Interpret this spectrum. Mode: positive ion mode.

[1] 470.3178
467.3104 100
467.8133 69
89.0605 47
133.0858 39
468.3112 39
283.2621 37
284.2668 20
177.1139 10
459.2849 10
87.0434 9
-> Low-mass fragments fit 89.0605 C4H9O2+, 87.0434 C4H7O2+. Commonly read as 89.0605 (polyethylene glycol unit), though other structures fit. No confident formula. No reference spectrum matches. tR 7.3 min.

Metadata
Organism: Homo sapiens
Mass spectrometer: maXis
Study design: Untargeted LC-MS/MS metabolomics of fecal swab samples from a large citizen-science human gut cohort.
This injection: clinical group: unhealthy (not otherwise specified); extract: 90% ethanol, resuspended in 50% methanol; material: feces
Study: AmericanGut3K dataset
Keywords: Fecal
